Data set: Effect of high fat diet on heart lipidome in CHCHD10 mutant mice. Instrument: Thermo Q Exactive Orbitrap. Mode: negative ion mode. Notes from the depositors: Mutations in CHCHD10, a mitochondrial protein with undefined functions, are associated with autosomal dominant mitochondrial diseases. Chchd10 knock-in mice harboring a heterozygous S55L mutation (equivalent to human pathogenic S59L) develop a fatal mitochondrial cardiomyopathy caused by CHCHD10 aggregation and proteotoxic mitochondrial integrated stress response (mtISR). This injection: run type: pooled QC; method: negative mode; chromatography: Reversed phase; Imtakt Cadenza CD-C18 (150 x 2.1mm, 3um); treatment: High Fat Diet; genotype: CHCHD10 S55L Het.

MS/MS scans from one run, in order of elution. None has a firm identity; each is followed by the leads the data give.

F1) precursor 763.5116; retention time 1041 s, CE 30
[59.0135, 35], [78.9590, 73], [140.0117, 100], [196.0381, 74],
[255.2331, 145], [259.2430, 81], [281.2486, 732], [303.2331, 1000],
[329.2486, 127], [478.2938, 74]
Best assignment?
Probably PE 38:6, C43H74NO8P, as [M-H]-. The selected precursor is its M+1 isotope peak. (p = 0.87)

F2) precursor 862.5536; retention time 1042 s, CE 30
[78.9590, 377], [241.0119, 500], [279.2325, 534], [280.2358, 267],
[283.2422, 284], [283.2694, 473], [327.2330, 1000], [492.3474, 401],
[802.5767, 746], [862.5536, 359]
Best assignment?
Lipid PI 36:2 (C45H83O13P, [M-H]-); chains and positions are not fixed. The selected precursor is its M+1 isotope peak. (p = 0.93) The spectrum may be mixed.

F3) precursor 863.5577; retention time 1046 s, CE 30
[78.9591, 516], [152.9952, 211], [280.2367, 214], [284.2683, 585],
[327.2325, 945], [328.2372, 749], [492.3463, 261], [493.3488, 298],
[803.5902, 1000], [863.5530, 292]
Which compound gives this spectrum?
Tentative composition C45H82O13P-. The selected precursor is its M+2 isotope peak. The spectrum may be mixed.

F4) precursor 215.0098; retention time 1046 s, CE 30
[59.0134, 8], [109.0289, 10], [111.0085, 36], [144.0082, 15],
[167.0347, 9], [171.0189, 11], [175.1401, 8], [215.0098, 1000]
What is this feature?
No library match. Formula: undetermined. Losses from the precursor: CO2 to 171.0189.

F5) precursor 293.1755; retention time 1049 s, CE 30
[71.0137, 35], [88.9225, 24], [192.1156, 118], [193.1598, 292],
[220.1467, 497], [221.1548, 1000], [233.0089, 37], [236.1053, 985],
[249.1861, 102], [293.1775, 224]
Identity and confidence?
Likely CC(C)(C)C1=CC(O)(CCC(=O)O)C=C(C(C)(C)C)C1=O or a close isomer (C17H26O4, [M-H]-). Class: Prenol lipids. (p = 0.82).
Peak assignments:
  m/z 293.1775 C17H25O4- precursor
  m/z 249.1861 C16H25O2- (loss of CO2)
  m/z 236.1053 C13H16O4-•
  m/z 221.1548 C14H21O2- (loss of C3H4O2)
  m/z 220.1467 C14H20O2-•
  m/z 193.1598 C13H21O-
  m/z 192.1156 C12H16O2-•
Candidates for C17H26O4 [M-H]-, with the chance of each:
  CC(C)(C)C1=CC(O)(CCC(=O)O)C=C(C(C)(C)C)C1=O (0.44)
  not listed (0.56)

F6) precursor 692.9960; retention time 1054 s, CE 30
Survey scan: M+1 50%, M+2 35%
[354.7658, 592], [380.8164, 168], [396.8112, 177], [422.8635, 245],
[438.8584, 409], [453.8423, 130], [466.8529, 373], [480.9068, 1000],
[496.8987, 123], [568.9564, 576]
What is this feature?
Likely inorganic or metal-containing ion. (p = 0.80)

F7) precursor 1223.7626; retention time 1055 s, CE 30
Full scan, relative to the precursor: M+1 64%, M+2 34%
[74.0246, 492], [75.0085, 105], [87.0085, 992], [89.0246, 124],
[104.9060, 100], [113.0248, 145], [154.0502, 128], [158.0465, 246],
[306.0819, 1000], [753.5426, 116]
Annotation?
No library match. Formula: undetermined.

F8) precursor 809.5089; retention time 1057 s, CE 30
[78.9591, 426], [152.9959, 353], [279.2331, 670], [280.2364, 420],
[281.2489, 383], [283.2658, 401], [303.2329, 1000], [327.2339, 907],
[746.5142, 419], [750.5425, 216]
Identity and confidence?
Tentative composition C42H79ClO10P-.
Peak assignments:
  m/z 327.2339 C22H31O2-
  m/z 303.2329 C20H31O2-
  m/z 281.2489 C18H33O2-
  m/z 279.2331 C18H31O2-

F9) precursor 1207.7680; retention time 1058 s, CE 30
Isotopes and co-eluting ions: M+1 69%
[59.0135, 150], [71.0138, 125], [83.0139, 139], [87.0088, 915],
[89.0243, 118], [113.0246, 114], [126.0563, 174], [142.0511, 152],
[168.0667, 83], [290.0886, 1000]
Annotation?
Ion C61H111N2O21-, likely [M-H]- of C61H112N2O21; structure open. Class: Sphingolipids. (p = 0.93).
Peak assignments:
  m/z 290.0886 C11H16NO8-
  m/z 168.0667 C8H10NO3-
  m/z 142.0511 C6H8NO3-
  m/z 126.0563 C6H8NO2-
  m/z 113.0246 C5H5O3-
  m/z 89.0243 C3H5O3-
  m/z 87.0088 C3H3O3-
  m/z 83.0139 C4H3O2-
  m/z 71.0138 C3H3O2-
  m/z 59.0135 C2H3O2-
Candidates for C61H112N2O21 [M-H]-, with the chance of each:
  GM3 d20:0/18:1, CCCCCCC=CCCCCCCCCCC(=O)NC(COC1OC(CO)C(OC2OC(CO)C(O)C(OC3(C(=O)O)CC(O)C(NC(C)=O)C(C(O)C(O)CO)O3)C2O)C(O)C1O)C(O)CCCCCCCCCCCCCCCCC (0.17)
  GM3 d18:1/20:0, CCCCCCCCCCCCCC=CC(O)C(COC1OC(CO)C(OC2OC(CO)C(O)C(OC3(C(=O)O)CC(O)C(NC(C)=O)C(C(O)C(O)CO)O3)C2O)C(O)C1O)NC(=O)CCCCCCCCCCCCCCCCCCC (0.09)
  not listed (0.74)

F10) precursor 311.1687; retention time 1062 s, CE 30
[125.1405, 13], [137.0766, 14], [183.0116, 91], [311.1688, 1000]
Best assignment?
[M-H]- of C17H28O3S; a weak lead is C11-LAS, CCCCCCC(CCCC)c1ccc(S(=O)(=O)O)cc1 or something close to it. (p = 0.64).
Peak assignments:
  m/z 311.1688 C17H27O3S- precursor
  m/z 183.0116 C8H7O3S-
Candidates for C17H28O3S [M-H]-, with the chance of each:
  C11-LAS, CCCCCCC(CCCC)c1ccc(S(=O)(=O)O)cc1 (0.35)
  4-undecan-3-ylbenzenesulfonic acid, CCCCCCCCC(CC)c1ccc(S(=O)(=O)O)cc1 (0.13)
  4-undecylbenzenesulfonic acid, CCCCCCCCCCCc1ccc(S(=O)(=O)O)cc1 (0.04)
  not listed (0.48)

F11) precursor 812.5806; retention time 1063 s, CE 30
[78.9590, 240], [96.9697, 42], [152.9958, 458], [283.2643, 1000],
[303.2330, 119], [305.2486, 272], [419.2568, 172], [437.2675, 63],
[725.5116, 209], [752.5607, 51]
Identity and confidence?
Tentative composition C45H83NO9P-. (p = 0.69) The spectrum may be mixed.
Peak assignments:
  m/z 752.5607 C43H79NO7P- (loss of C2H4O2)
  m/z 725.5116 C41H74O8P- (loss of C4H9NO)
  m/z 437.2675 C21H42O7P-
  m/z 419.2568 C21H40O6P-
  m/z 305.2486 C20H33O2-
  m/z 303.2330 C20H31O2-
  m/z 283.2643 C18H35O2-
  m/z 152.9958 C3H6O5P-
  m/z 96.9697 H2O4P-
  m/z 78.9590 O3P-

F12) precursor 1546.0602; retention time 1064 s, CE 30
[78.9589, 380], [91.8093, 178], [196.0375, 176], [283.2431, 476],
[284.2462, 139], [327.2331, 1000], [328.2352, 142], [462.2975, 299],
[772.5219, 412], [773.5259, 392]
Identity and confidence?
Lipid PE O-40:8 (C45H76NO7P, [2M-H]-); chains and positions are not fixed. This ion alone may not settle the call. (p = 0.93).
Peak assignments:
  m/z 462.2975 C23H45NO6P-
  m/z 196.0375 C5H11NO5P-
  m/z 78.9589 O3P-

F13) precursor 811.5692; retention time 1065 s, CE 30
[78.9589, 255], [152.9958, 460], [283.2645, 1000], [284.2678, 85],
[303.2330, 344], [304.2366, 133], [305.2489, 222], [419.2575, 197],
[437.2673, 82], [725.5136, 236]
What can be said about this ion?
Probably PC O-36:5, C44H80NO7P, as [M+HCOO]-. The selected precursor is its M+1 isotope peak. (p = 0.83)

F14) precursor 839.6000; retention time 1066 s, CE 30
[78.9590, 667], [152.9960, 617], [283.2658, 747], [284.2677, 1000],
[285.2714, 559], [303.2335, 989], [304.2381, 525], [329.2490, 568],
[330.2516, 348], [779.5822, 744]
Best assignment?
Ion formula C47H85NO9P-; adduct and structure open. Class: Glycerophospholipids. The selected precursor is its M+1 isotope peak. (p = 0.96) The spectrum may be mixed.

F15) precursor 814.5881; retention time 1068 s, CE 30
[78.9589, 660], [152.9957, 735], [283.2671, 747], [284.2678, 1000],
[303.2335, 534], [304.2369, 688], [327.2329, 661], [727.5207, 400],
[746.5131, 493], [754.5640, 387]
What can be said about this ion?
Tentative composition C45H83NO9P-. The selected precursor is its M+2 isotope peak. The spectrum may be mixed.
